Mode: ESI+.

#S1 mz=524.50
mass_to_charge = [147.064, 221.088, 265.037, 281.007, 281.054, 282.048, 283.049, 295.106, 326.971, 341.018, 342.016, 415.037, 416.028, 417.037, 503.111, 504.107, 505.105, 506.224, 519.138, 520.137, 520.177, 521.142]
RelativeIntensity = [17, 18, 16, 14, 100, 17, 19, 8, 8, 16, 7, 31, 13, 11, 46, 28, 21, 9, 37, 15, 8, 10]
Likely siloxane background ion. Confidence 0.95. Observed at 6.5 min.

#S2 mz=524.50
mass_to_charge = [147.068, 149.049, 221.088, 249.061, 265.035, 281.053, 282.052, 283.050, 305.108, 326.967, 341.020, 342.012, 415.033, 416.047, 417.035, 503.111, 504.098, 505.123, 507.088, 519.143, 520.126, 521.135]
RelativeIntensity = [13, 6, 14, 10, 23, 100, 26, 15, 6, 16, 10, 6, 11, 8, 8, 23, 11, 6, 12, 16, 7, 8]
Likely siloxane background ion. Confidence 0.95. Observed at 6.5 min.

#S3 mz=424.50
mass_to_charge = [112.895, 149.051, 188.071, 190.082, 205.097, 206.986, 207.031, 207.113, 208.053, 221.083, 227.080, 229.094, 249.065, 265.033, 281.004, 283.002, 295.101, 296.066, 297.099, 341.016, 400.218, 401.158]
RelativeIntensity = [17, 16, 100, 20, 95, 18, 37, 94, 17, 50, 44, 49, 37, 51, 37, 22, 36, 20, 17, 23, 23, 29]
Likely siloxane background ion. A better scan would help confirm this. Confidence 0.93. Observed at 6.5 min.

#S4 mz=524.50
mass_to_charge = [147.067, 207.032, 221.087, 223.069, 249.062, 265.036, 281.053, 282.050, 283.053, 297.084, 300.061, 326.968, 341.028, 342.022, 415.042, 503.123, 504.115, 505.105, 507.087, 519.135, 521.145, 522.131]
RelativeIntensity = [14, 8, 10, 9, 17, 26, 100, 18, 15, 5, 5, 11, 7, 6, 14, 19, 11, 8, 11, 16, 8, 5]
Likely siloxane background ion. A better scan would help confirm this. Confidence 0.93. Observed at 6.5 min.

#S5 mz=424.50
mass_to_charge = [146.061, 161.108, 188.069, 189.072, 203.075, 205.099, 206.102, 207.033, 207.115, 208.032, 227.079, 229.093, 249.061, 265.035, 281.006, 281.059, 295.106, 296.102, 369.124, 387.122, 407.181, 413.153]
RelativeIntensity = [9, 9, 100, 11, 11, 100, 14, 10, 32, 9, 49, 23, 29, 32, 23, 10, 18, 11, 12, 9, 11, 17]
Likely siloxane background ion. A better scan would help confirm this. Confidence 0.93. Observed at 6.5 min.

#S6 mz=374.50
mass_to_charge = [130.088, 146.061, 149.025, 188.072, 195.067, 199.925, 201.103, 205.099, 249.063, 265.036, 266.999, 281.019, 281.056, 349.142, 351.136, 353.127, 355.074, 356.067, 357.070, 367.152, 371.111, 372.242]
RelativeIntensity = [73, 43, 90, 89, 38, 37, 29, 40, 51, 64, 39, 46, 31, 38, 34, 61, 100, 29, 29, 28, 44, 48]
Likely siloxane background ion. A better scan would help confirm this. Confidence 0.93. Observed at 6.5 min.

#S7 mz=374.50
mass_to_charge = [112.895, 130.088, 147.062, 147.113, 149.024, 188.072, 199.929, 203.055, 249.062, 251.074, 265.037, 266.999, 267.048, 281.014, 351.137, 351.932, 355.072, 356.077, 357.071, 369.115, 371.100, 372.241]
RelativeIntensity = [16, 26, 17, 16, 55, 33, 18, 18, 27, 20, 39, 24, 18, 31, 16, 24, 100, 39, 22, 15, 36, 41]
Likely siloxane background ion. A better scan would help confirm this. Confidence 0.93. Observed at 6.5 min.

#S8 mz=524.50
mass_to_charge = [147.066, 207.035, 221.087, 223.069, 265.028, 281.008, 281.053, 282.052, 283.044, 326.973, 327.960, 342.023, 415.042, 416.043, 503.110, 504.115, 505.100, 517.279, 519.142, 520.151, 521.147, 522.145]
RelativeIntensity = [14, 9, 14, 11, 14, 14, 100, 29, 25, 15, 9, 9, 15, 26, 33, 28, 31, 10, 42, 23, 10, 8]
Likely siloxane background ion. Confidence 0.95. Observed at 6.5 min.

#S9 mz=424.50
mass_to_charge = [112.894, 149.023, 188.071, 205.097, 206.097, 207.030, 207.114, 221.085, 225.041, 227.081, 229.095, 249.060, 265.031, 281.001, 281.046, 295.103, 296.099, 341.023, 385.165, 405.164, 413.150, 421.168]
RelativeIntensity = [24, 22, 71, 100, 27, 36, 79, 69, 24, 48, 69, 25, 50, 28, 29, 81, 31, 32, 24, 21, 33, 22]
Likely siloxane background ion. A better scan would help confirm this. Confidence 0.93. Observed at 6.5 min.

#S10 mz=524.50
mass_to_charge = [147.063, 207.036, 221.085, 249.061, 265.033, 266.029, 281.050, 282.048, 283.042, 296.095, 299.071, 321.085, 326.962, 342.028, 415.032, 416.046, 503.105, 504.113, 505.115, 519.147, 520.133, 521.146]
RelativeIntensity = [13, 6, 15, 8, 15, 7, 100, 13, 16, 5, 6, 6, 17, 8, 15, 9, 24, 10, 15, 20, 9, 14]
Likely siloxane background ion. A better scan would help confirm this. Confidence 0.93. Observed at 6.5 min.

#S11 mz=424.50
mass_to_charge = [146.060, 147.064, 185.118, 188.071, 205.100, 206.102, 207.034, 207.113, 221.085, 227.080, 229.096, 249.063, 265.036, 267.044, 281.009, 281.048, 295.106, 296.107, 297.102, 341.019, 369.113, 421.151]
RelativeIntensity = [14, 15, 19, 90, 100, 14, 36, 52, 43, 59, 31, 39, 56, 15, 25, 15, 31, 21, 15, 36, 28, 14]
Likely siloxane background ion. A better scan would help confirm this. Confidence 0.93. Observed at 6.5 min.

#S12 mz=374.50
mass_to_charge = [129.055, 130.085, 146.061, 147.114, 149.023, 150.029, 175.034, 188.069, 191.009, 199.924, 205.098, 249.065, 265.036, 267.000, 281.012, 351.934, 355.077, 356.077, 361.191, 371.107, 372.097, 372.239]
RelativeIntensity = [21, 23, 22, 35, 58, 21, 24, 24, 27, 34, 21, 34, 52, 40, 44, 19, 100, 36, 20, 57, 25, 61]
Likely siloxane background ion. A better scan would help confirm this. Confidence 0.93. Observed at 6.5 min.

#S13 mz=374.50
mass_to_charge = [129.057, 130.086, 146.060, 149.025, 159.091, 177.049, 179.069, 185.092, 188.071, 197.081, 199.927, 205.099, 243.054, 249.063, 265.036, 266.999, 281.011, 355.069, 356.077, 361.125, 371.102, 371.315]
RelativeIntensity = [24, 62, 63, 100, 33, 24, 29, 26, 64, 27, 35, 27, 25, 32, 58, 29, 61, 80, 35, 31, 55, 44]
Likely siloxane background ion. A better scan would help confirm this. Confidence 0.93. Observed at 6.5 min.

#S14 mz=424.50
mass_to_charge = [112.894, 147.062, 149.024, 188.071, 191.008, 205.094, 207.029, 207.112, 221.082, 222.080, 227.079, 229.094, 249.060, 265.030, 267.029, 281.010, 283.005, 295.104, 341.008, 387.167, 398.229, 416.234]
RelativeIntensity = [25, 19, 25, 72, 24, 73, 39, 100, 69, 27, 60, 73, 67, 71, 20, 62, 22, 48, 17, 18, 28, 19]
Likely siloxane background ion. A better scan would help confirm this. Confidence 0.93. Observed at 6.5 min.

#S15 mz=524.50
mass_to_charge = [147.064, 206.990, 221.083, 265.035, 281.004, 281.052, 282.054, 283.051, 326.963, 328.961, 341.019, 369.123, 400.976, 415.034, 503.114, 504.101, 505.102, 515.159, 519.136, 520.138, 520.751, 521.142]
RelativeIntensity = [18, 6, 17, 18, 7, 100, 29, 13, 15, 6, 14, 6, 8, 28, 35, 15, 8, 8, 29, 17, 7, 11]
Likely siloxane background ion. Confidence 0.95. Observed at 6.5 min.

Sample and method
Species: Homo sapiens
Mass spectrometer: TripleTOF 5600+
Study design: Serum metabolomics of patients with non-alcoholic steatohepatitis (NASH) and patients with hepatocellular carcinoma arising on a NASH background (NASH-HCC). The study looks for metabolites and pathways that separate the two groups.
Sample: material: serum; clinical group: NASH without carcinoma; method: SWATH positive mode
Project: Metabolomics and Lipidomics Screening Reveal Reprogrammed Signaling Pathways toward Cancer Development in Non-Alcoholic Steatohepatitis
